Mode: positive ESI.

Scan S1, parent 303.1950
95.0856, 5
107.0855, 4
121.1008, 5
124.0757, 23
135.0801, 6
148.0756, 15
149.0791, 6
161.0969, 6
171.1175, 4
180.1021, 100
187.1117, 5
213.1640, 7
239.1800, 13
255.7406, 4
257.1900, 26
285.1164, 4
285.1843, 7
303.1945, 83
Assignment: Best ion formula, uncertain: C19H27O3+. Another ion of the same compound would help confirm this. Some main peaks are unassigned, so the spectrum may be mixed. It comes off at 3.6 min.

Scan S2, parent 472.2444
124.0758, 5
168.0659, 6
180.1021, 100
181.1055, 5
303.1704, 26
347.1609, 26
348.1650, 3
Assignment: Best ion formula, uncertain: C25H34N3O6+. This scan alone may not settle the call. It comes off at 3.8 min.
Annotated peaks: 347.1609 C18H23N2O5+; 303.1704 C17H23N2O3+; 180.1021 C10H14NO2+; 168.0659 C8H10NO3+; 124.0758 C7H10NO+

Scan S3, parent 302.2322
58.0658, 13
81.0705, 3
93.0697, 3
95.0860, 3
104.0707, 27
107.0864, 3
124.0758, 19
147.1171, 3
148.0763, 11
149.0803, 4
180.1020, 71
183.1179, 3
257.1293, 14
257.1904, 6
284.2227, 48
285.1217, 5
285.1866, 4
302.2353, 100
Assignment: Precursor loses H2O to 284.2227. Formula candidates: C16H32NO4+ (score 0.94, explains 54%). Top candidate: [M+H]+ of C16H31NO4. Assuming C16H32NO4+: fragment formulas: 284.2227 C16H30NO3+, 148.0763 C9H10NO+, 147.1171 C11H15+, 124.0758 C7H10NO+, 107.0864 C8H11+, 104.0707 C4H10NO2+, 95.0860 C7H11+, 93.0697 C7H9+, 81.0705 C6H9+, 58.0658 C3H8N+. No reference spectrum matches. It comes off at 3.6 min.

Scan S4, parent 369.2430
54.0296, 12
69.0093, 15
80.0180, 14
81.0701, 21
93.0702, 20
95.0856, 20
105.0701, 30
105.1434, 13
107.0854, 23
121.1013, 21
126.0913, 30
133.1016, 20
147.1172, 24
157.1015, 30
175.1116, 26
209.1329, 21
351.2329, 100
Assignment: Best ion formula, uncertain: C24H33O3+. It comes off at 3.7 min.
Annotated peaks: 351.2329 C24H31O2+; 209.1329 C16H17+; 175.1116 C12H15O+; 157.1015 C12H13+; 147.1172 C11H15+; 133.1016 C10H13+; 121.1013 C9H13+; 107.0854 C8H11+; 105.0701 C8H9+; 95.0856 C7H11+; 93.0702 C7H9+; 81.0701 C6H9+

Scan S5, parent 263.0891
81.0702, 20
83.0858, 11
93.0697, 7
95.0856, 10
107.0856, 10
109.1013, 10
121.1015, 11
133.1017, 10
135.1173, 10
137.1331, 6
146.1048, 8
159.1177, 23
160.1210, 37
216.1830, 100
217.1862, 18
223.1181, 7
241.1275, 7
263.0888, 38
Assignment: Best ion formula, uncertain: C12H16NaO5+. Some main peaks are unassigned, so the spectrum may be mixed. It comes off at 3.8 min.

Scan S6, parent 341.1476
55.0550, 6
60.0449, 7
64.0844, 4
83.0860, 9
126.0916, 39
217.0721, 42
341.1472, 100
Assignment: Best ion formula, uncertain: C17H22N2NaO4+. This scan alone may not settle the call. It comes off at 3.5 min.
Annotated peaks: 341.1472 C17H22N2NaO4+ (precursor); 217.0721 C10H12NNaO3+•; 126.0916 C7H12NO+; 83.0860 C6H11+; 60.0449 C2H6NO+; 55.0550 C4H7+

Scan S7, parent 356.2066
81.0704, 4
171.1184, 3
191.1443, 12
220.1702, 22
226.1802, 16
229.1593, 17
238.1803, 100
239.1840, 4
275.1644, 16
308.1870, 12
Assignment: C18H30NO6+; most likely C18H29NO6 as [M+H]+. No structure assigned. It comes off at 3.6 min.
Annotated peaks: 308.1870 C17H26NO4+; 275.1644 C17H23O3+; 238.1803 C14H24NO2+; 229.1593 C16H21O+; 226.1802 C13H24NO2+; 220.1702 C14H22NO+; 191.1443 C13H19O+; 81.0704 C6H9+

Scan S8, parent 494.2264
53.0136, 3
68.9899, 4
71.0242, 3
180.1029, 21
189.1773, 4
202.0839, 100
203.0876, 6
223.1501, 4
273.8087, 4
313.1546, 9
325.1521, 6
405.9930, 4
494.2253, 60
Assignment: Best ion formula, uncertain: C25H33N3NaO6+. Another ion of the same compound would help confirm this. It comes off at 3.8 min.
Annotated peaks: 494.2253 C25H33N3NaO6+ (precursor); 325.1521 C17H22N2NaO3+; 313.1546 C18H21N2O3+; 202.0839 C10H13NNaO2+; 180.1029 C10H14NO2+

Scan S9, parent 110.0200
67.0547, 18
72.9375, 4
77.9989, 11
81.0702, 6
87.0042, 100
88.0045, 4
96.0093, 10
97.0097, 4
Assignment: Reads as magnesium adduct ion (MgC2H4N3O+). This scan alone may not settle the call. It comes off at 3.5 min.

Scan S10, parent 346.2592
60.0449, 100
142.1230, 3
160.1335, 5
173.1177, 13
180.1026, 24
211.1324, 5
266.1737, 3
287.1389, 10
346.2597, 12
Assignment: Best ion formula, uncertain: C18H36NO5+. This scan alone may not settle the call. It comes off at 3.7 min.
Annotated peaks: 346.2597 C18H36NO5+ (precursor); 180.1026 C10H14NO2+; 173.1177 C9H17O3+; 160.1335 C8H18NO2+; 60.0449 C2H6NO+

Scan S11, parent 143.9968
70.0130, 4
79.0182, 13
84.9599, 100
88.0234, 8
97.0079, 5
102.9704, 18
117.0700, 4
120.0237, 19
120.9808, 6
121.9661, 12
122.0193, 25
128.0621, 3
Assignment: Likely inorganic or metal-containing ion. This scan alone may not settle the call. It comes off at 3.5 min.

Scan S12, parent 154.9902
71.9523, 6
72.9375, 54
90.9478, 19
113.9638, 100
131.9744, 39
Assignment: Likely inorganic or metal-containing ion. It comes off at 3.8 min.

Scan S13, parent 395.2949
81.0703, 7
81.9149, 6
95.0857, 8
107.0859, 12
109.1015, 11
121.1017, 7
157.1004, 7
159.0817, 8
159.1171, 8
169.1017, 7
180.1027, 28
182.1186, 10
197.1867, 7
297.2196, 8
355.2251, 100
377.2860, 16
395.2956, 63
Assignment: Composition C27H39O2+; not identified further. This scan alone may not settle the call. It comes off at 3.8 min.

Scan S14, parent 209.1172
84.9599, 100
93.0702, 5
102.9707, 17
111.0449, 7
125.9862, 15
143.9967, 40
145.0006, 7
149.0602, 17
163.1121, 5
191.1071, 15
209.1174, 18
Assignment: Composition C12H17O3+; not identified further. This scan alone may not settle the call. Some main peaks are unassigned, so the spectrum may be mixed. It comes off at 3.5 min.

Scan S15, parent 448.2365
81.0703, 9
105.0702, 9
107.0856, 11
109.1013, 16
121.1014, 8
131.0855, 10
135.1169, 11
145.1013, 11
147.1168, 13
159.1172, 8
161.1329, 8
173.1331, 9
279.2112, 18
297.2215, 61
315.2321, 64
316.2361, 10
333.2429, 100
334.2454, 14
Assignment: C21H38NO7S+; most likely C21H34O7S as [M+NH4]+. No structure assigned. It comes off at 3.8 min.

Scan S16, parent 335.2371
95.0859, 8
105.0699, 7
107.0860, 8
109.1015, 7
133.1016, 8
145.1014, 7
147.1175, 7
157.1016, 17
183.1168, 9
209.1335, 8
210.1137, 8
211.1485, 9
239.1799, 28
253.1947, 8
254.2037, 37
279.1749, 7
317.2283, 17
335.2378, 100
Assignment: Best ion formula, uncertain: C24H31O+. It comes off at 3.8 min.
Annotated peaks: 335.2378 C24H31O+ (precursor); 279.1749 C20H23O+; 254.2037 C19H26+•; 253.1947 C19H25+; 239.1799 C18H23+; 211.1485 C16H19+; 209.1335 C16H17+; 183.1168 C14H15+; 157.1016 C12H13+; 147.1175 C11H15+; 145.1014 C11H13+; 133.1016 C10H13+; 109.1015 C8H13+; 107.0860 C8H11+; 105.0699 C8H9+; 95.0859 C7H11+

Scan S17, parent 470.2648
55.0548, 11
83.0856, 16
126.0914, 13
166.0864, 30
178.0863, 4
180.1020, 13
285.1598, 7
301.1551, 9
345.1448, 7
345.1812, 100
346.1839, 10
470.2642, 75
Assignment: Best ion formula, uncertain: C26H36N3O5+. Possibly formed in the source. It comes off at 3.6 min.
Annotated peaks: 470.2642 C26H36N3O5+ (precursor); 345.1812 C19H25N2O4+; 345.1448 C18H21N2O5+; 301.1551 C17H21N2O3+; 285.1598 C17H21N2O2+; 180.1020 C10H14NO2+; 178.0863 C10H12NO2+; 166.0864 C9H12NO2+; 126.0914 C7H12NO+; 83.0856 C6H11+; 55.0548 C4H7+

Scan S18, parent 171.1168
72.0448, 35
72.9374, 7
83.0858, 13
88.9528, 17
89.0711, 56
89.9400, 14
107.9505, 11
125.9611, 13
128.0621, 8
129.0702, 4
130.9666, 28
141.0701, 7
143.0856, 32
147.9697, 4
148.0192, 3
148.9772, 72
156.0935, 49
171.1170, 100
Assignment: Composition C13H15+; not identified further. Possibly formed in the source. It comes off at 3.6 min.

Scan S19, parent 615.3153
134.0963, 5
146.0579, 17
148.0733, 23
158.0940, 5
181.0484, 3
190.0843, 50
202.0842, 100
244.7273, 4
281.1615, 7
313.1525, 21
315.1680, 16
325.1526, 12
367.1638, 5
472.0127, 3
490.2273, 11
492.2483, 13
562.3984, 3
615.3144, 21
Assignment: [M+Na]+ of C33H44N4O6; best candidate, uncertain: Urobilinogen, CCC1=C(C)C(Cc2[nH]c(Cc3[nH]c(CC4NC(=O)C(C)=C4CC)c(C)c3CCC(=O)O)c(CCC(=O)O)c2C)NC1=O. It comes off at 3.8 min.
Annotated peaks: 615.3144 C33H44N4NaO6+ (precursor); 367.1638 C19H24N2NaO4+; 325.1526 C17H22N2NaO3+; 315.1680 C16H24N2NaO3+; 313.1525 C16H22N2NaO3+; 281.1615 C13H21N4O3+; 202.0842 C10H13NNaO2+; 190.0843 C9H13NNaO2+; 158.0940 C9H13NNa+; 148.0733 C7H11NNaO+; 146.0579 C7H9NNaO+; 134.0963 C9H12N+
Structure candidates for C33H44N4O6 [M+Na]+, most likely first: 0.67 Urobilinogen, CCC1=C(C)C(Cc2[nH]c(Cc3[nH]c(CC4NC(=O)C(C)=C4CC)c(C)c3CCC(=O)O)c(CCC(=O)O)c2C)NC1=O; 0.08 CCC1=C(C)C(Cc2[nH]c(Cc3[nH]c(CC4NC(=O)C(CC)=C4C)c(C)c3CCC(=O)O)c(CCC(=O)O)c2C)NC1=O; 0.25 other

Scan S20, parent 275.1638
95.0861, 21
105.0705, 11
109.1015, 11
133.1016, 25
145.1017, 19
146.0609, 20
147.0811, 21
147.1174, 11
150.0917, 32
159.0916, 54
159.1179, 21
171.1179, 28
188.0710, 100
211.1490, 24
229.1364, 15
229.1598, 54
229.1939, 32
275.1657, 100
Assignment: Best ion formula, uncertain: C17H23O3+. It comes off at 3.7 min.
Annotated peaks: 275.1657 C17H23O3+ (precursor); 229.1598 C16H21O+; 211.1490 C16H19+; 171.1179 C13H15+; 159.1179 C12H15+; 147.1174 C11H15+; 147.0811 C10H11O+; 145.1017 C11H13+; 133.1016 C10H13+; 109.1015 C8H13+; 105.0705 C8H9+; 95.0861 C7H11+
Structure candidates for C17H22O3 [M+H]+, most likely first: 0.14 CC1(C(=O)O)CCCC2(C)C3=CC(=O)CCC3=CCC12; 0.08 CC12CCCC3(OC1=O)C2CCC1=CC(=O)CCC13C; 0.05 CC12CCC(=O)C=C1CCC1C2=CCCC1(C)C(=O)O; 0.73 other

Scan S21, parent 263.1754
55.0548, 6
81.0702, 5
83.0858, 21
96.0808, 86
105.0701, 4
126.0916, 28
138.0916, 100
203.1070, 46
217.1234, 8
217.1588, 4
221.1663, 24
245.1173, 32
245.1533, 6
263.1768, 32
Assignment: Best ion formula, uncertain: C15H23N2O2+. It comes off at 3.5 min.
Annotated peaks: 263.1768 C15H23N2O2+ (precursor); 217.1234 C14H17O2+; 203.1070 C13H15O2+; 138.0916 C8H12NO+; 126.0916 C7H12NO+; 105.0701 C8H9+; 96.0808 C6H10N+; 83.0858 C6H11+; 81.0702 C6H9+; 55.0548 C4H7+

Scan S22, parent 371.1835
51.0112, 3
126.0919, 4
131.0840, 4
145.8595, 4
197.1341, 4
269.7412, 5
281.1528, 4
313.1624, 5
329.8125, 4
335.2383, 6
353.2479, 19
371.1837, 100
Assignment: Best ion formula, uncertain: C20H28NaO5+. This scan alone may not settle the call. It comes off at 3.5 min.

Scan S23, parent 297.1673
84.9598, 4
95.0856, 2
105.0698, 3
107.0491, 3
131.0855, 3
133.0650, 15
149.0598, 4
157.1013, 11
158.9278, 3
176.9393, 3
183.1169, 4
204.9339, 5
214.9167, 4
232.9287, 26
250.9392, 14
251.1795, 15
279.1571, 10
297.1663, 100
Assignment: Best ion formula, uncertain: C14H26NaO5+. It comes off at 3.6 min.

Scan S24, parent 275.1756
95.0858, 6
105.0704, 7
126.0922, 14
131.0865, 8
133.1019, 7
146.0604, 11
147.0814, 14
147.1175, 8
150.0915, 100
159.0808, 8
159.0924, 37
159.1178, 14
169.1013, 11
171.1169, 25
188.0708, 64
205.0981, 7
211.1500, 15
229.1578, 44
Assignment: Small ions: 171.1169 C13H15+, 169.1013 C13H13+, 159.0924 C10H11N2+, 150.0915 C9H12NO+, 147.1175 C11H15+, 133.1019 C10H13+, 105.0704 C8H9+, 95.0858 C7H11+. Often a marker: 159.0924 (tryptophan immonium); isomers are possible. No confident formula. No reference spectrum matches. It comes off at 3.7 min.

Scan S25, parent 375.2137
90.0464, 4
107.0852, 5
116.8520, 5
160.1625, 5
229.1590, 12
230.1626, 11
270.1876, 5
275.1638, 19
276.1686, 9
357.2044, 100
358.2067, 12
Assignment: Precursor loses H2O to 357.2044. Small ions: 107.0852 C8H11+. Formula candidates: C20H32NaO5+ (score 0.17, explains 58%). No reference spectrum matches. It comes off at 3.5 min.

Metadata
Organism or sample type: Rattus norvegicus
Instrument: Q Exactive
Preparation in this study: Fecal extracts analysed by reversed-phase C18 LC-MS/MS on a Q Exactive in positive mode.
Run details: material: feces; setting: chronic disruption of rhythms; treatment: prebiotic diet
Title: ONR Primary - Rat - fecal
